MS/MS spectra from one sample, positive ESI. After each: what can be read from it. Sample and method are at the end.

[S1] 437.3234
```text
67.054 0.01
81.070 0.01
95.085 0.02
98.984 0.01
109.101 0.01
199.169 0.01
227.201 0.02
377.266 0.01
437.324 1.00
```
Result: Tentative composition C24H46NaO5+. Retention time: 490 s.
Peak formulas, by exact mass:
67.054 C5H7+
81.070 C6H9+
95.085 C7H11+
109.101 C8H13+
199.169 C12H23O2+
227.201 C14H27O2+
377.266 C21H38NaO4+ loss of C3H8O
437.324 C24H46NaO5+ precursor

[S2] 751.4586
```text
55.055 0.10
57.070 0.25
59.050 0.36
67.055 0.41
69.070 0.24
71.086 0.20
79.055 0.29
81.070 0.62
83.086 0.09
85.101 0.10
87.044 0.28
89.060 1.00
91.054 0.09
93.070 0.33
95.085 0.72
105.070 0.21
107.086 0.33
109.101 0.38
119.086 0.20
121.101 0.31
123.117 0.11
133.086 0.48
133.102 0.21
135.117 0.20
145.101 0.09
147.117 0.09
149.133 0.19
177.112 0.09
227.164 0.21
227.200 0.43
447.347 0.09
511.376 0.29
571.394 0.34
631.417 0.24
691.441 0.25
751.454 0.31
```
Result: Tentative composition C41H67O12+. This scan alone may not settle the call. Retention time: 490 s.
Peak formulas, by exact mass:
55.055 C4H7+
57.070 C4H9+
59.050 C3H7O+
67.055 C5H7+
69.070 C5H9+
71.086 C5H11+
79.055 C6H7+
81.070 C6H9+
83.086 C6H11+
85.101 C6H13+
87.044 C4H7O2+
91.054 C7H7+
93.070 C7H9+
95.085 C7H11+
105.070 C8H9+
107.086 C8H11+
109.101 C8H13+
119.086 C9H11+
121.101 C9H13+
123.117 C9H15+
135.117 C10H15+
145.101 C11H13+
147.117 C11H15+
149.133 C11H17+
227.164 C13H23O3+
227.200 C14H27O2+
447.347 C28H47O4+
511.376 C33H51O4+
631.417 C37H59O8+ loss of C4H8O4
691.441 C39H63O10+ loss of C2H4O2
751.454 C41H67O12+ precursor

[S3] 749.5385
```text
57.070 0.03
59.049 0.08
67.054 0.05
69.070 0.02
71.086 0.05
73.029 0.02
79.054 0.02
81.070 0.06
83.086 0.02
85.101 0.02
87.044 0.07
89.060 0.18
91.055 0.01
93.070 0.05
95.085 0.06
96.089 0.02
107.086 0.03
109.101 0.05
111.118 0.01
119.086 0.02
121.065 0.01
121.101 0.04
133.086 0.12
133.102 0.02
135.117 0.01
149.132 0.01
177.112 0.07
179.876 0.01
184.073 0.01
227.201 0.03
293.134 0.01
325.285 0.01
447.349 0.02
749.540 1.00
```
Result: C38H78NaO12+; most likely C38H78O12 as [M+Na]+. No structure assigned. This ion alone may not settle the call. Retention time: 490 s.
Peak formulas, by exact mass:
57.070 C4H9+
59.049 C3H7O+
67.054 C5H7+
69.070 C5H9+
71.086 C5H11+
73.029 C3H5O2+
79.054 C6H7+
81.070 C6H9+
83.086 C6H11+
85.101 C6H13+
87.044 C4H7O2+
89.060 C4H9O2+
91.055 C7H7+
93.070 C7H9+
95.085 C7H11+
107.086 C8H11+
109.101 C8H13+
119.086 C9H11+
121.065 C8H9O+
121.101 C9H13+
135.117 C10H15+
149.132 C11H17+
177.112 C8H17O4+
227.201 C14H27O2+
749.540 C38H78NaO12+ precursor

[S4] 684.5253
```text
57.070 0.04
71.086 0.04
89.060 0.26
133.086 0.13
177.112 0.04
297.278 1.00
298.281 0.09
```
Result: Ranked ion formulas (unconfirmed): C35H74NO11+ 0.57. Top candidate: [M+NH4]+ of C35H70O11. Assuming C35H74NO11+: fragment formulas: 297.278 C19H37O2+, 89.060 C4H9O2+, 57.070 C4H9+. Retention time: 491 s.

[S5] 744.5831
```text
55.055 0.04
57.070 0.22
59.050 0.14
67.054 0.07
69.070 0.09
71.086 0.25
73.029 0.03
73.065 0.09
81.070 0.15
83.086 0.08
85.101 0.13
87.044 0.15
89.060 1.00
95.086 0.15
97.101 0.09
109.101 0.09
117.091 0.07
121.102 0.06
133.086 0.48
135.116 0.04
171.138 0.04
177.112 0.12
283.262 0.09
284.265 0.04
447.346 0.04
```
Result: [M+NH4]+ of C38H78O12; a weak lead is CCCCCCCCCCCCCCCCOCCOCCOCCOCCOCCOCCOCCOCCOCCOCCOCCO or something close to it. Retention time: 492 s.
Possible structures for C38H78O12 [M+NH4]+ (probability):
CCCCCCCCCCCCCCCCOCCOCCOCCOCCOCCOCCOCCOCCOCCOCCOCCO: 62%
something else: 38%
Peak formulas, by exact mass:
55.055 C4H7+
57.070 C4H9+
59.050 C3H7O+
67.054 C5H7+
69.070 C5H9+
71.086 C5H11+
73.065 C4H9O+
81.070 C6H9+
83.086 C6H11+
85.101 C6H13+
87.044 C4H7O2+
89.060 C4H9O2+
95.086 C7H11+
97.101 C7H13+
109.101 C8H13+
117.091 C6H13O2+
121.102 C9H13+
171.138 C10H19O2+
177.112 C8H17O4+
283.262 C18H35O2+

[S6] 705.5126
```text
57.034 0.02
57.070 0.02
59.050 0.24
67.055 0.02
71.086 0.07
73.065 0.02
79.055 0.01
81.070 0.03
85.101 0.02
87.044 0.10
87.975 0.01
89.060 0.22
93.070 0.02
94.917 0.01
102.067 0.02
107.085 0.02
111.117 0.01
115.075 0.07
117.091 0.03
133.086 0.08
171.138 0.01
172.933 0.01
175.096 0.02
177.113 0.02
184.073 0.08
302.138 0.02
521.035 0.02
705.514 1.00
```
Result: Ranked ion formulas (unconfirmed): C38H73O11+ 0.62. Top candidate: [M+H]+ of C38H72O11. Assuming C38H73O11+: main product ions: 175.096 C8H15O4+, 171.138 C10H19O2+, 117.091 C6H13O2+, 115.075 C6H11O2+, 111.117 C8H15+, 107.085 C8H11+, 93.070 C7H9+, 87.044 C4H7O2+, 85.101 C6H13+, 81.070 C6H9+, 79.055 C6H7+, 73.065 C4H9O+, 71.086 C5H11+, 67.055 C5H7+, 59.050 C3H7O+, 57.070 C4H9+, 57.034 C3H5O+. Retention time: 493 s.

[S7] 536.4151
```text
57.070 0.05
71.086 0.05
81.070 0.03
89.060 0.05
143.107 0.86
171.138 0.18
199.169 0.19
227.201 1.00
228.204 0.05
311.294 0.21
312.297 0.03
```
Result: [M+NH4]+ of C28H54O8; a weak lead is CCCCCCCCCCCC(=O)OCCOCCOCCOCCOCCOC(=O)CCCCC or something close to it. Class: Glycerolipids. Retention time: 494 s.
Possible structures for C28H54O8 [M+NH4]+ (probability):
CCCCCCCCCCCC(=O)OCCOCCOCCOCCOCCOC(=O)CCCCC: 67%
something else: 33%
Peak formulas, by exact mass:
57.070 C4H9+
71.086 C5H11+
143.107 C8H15O2+
171.138 C10H19O2+
199.169 C12H23O2+
227.201 C14H27O2+
311.294 C20H39O2+

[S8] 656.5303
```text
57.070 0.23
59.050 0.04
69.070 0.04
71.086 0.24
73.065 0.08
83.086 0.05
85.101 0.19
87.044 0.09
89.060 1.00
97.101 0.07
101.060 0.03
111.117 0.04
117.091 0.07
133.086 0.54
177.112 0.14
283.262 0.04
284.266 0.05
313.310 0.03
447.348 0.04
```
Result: [M+NH4]+ of C34H70O10; probably CCCCCCCCCCCCCCCCOCCOCCOCCOCCOCCOCCOCCOCCOCCO or a near isomer. Retention time: 494 s.
Possible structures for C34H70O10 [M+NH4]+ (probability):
CCCCCCCCCCCCCCCCOCCOCCOCCOCCOCCOCCOCCOCCOCCO: 71%
something else: 29%
Peak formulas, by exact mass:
57.070 C4H9+
69.070 C5H9+
71.086 C5H11+
73.065 C4H9O+
83.086 C6H11+
85.101 C6H13+
87.044 C4H7O2+
97.101 C7H13+
117.091 C6H13O2+
283.262 C18H35O2+

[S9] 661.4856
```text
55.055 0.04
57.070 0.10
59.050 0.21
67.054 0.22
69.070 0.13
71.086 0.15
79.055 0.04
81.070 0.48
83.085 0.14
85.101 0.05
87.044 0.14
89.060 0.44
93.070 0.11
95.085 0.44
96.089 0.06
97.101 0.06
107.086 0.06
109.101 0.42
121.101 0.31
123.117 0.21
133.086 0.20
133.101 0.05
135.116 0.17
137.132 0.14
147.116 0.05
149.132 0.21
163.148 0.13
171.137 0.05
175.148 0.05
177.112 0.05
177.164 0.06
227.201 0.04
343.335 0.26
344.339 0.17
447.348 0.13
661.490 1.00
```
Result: [M+Na]+ of C34H70O10; a weak lead is CCCCCCCCCCCCCCCCOCCOCCOCCOCCOCCOCCOCCOCCOCCO or something close to it. This ion alone may not settle the call. Retention time: 495 s.
Peak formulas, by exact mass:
55.055 C4H7+
57.070 C4H9+
59.050 C3H7O+
67.054 C5H7+
69.070 C5H9+
71.086 C5H11+
79.055 C6H7+
81.070 C6H9+
83.085 C6H11+
85.101 C6H13+
87.044 C4H7O2+
93.070 C7H9+
95.085 C7H11+
97.101 C7H13+
107.086 C8H11+
109.101 C8H13+
121.101 C9H13+
123.117 C9H15+
135.116 C10H15+
137.132 C10H17+
147.116 C11H15+
149.132 C11H17+
163.148 C12H19+
171.137 C10H19O2+
175.148 C13H19+
177.164 C13H21+
227.201 C14H27O2+
343.335 C25H43+
661.490 C34H70NaO10+ precursor

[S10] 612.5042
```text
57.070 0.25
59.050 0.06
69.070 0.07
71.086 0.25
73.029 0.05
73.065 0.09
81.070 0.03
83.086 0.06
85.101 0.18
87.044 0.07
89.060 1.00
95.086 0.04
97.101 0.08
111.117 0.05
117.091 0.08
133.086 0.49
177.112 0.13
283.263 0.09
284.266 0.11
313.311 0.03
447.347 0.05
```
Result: [M+NH4]+ of C32H66O9; a weak lead is CCCCCCCCCCCCCCCCOCCOCCOCCOCCOCCOCCOCCOCCO or something close to it. Class: Organooxygen compounds. Retention time: 497 s.
Possible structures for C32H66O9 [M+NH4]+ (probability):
CCCCCCCCCCCCCCCCOCCOCCOCCOCCOCCOCCOCCOCCO: 69%
something else: 31%
Peak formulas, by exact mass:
57.070 C4H9+
59.050 C3H7O+
69.070 C5H9+
71.086 C5H11+
73.029 C3H5O2+
73.065 C4H9O+
83.086 C6H11+
85.101 C6H13+
87.044 C4H7O2+
97.101 C7H13+
111.117 C8H15+
117.091 C6H13O2+
283.263 C18H35O2+

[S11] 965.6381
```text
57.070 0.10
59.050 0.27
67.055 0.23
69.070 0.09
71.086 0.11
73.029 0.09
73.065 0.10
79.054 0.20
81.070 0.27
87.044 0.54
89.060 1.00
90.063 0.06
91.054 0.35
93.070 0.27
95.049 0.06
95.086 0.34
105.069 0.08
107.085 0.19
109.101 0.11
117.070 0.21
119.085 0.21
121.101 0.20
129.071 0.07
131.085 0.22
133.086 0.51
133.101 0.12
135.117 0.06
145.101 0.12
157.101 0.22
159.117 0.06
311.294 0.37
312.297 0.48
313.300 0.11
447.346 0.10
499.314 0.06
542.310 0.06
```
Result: By mass alone: 159.117 C12H15+, 157.101 C12H13+, 145.101 C11H13+, 135.117 C10H15+, 131.085 C10H11+, 129.071 C10H9+, 121.101 C9H13+, 119.085 C9H11+, 117.070 C9H9+, 109.101 C8H13+, 107.085 C8H11+, 105.069 C8H9+, 95.086 C7H11+, 95.049 C6H7O+, 93.070 C7H9+, 91.054 C7H7+, 89.060 C4H9O2+, 87.044 C4H7O2+, 81.070 C6H9+, 79.054 C6H7+, 73.065 C4H9O+, 73.029 C3H5O2+, 71.086 C5H11+, 69.070 C5H9+, 67.055 C5H7+, 59.050 C3H7O+, 57.070 C4H9+. Possible markers: 91.054 (benzyl or tropylium), 89.060 (polyethylene glycol unit). Retention time: 497 s.

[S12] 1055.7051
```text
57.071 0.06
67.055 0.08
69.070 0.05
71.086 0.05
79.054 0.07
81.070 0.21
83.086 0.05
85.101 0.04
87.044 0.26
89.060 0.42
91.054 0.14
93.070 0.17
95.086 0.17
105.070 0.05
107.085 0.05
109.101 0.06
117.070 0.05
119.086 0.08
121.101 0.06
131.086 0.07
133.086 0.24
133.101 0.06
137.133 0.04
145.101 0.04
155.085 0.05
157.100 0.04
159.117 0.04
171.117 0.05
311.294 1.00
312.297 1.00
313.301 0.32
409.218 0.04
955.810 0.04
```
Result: C52H104NaO19+; most likely C52H104O19 as [M+Na]+. No structure assigned. This ion alone may not settle the call. Retention time: 497 s.
Peak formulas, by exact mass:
57.071 C4H9+
67.055 C5H7+
69.070 C5H9+
71.086 C5H11+
79.054 C6H7+
81.070 C6H9+
83.086 C6H11+
87.044 C4H7O2+
89.060 C4H9O2+
91.054 C7H7+
93.070 C7H9+
95.086 C7H11+
105.070 C8H9+
107.085 C8H11+
109.101 C8H13+
117.070 C9H9+
119.086 C9H11+
121.101 C9H13+
131.086 C10H11+
155.085 C12H11+
157.100 C12H13+
171.117 C13H15+
311.294 C20H39O2+

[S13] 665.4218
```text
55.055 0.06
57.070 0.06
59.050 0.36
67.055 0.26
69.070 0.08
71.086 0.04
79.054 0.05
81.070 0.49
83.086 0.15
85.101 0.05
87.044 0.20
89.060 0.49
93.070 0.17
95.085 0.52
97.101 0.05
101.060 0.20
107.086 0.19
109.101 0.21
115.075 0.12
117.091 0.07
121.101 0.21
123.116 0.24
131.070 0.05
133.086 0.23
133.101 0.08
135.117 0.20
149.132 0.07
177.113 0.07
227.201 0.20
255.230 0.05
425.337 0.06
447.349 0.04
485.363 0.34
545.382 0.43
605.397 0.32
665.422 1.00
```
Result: Tentative composition C35H62NaO10+. Retention time: 498 s.
Peak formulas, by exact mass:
55.055 C4H7+
57.070 C4H9+
59.050 C3H7O+
67.055 C5H7+
69.070 C5H9+
71.086 C5H11+
79.054 C6H7+
81.070 C6H9+
83.086 C6H11+
85.101 C6H13+
87.044 C4H7O2+
93.070 C7H9+
95.085 C7H11+
97.101 C7H13+
101.060 C5H9O2+
107.086 C8H11+
109.101 C8H13+
115.075 C6H11O2+
117.091 C6H13O2+
121.101 C9H13+
123.116 C9H15+
131.070 C6H11O3+
135.117 C10H15+
149.132 C11H17+
227.201 C14H27O2+
255.230 C16H31O2+
425.337 C27H46NaO2+
447.349 C28H47O4+
665.422 C35H62NaO10+ precursor

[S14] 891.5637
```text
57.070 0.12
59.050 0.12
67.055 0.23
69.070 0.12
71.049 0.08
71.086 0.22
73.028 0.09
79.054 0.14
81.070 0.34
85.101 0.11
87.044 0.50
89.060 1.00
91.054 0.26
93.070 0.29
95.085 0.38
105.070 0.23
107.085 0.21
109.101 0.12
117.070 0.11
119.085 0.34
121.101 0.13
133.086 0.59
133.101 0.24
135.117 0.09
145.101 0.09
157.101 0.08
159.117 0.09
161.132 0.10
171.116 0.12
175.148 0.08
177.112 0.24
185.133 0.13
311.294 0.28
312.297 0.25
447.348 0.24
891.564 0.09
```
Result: By mass alone: 171.116 C13H15+, 161.132 C12H17+, 159.117 C12H15+, 157.101 C12H13+, 145.101 C11H13+, 135.117 C10H15+, 121.101 C9H13+, 119.085 C9H11+, 117.070 C9H9+, 109.101 C8H13+, 107.085 C8H11+, 105.070 C8H9+, 95.085 C7H11+, 93.070 C7H9+, 91.054 C7H7+, 89.060 C4H9O2+, 87.044 C4H7O2+, 85.101 C6H13+, 81.070 C6H9+, 79.054 C6H7+, 73.028 C3H5O2+, 71.086 C5H11+, 71.049 C4H7O+, 69.070 C5H9+, 67.055 C5H7+, 59.050 C3H7O+, 57.070 C4H9+. Possible markers: 91.054 (benzyl or tropylium), 89.060 (polyethylene glycol unit). Retention time: 498 s.

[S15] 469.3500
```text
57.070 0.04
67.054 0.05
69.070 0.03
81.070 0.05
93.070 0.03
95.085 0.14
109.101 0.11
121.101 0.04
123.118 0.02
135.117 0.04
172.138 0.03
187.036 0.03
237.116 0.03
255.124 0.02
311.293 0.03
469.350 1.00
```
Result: Tentative composition C27H49O6+. Retention time: 500 s.
Peak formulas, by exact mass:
57.070 C4H9+
67.054 C5H7+
69.070 C5H9+
81.070 C6H9+
93.070 C7H9+
95.085 C7H11+
109.101 C8H13+
121.101 C9H13+
123.118 C9H15+
135.117 C10H15+
255.124 C13H19O5+
311.293 C20H39O2+ loss of C7H10O4
469.350 C27H49O6+ precursor

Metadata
Source: Homo sapiens
Acquired on: Q Exactive
Study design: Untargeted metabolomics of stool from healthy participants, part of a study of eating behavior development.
Material: stool
Clinical group: healthy
Extract: ethanol-water (9:1)
Method: C18 RP-UHPLC, Q Exactive, positive mode
Dataset: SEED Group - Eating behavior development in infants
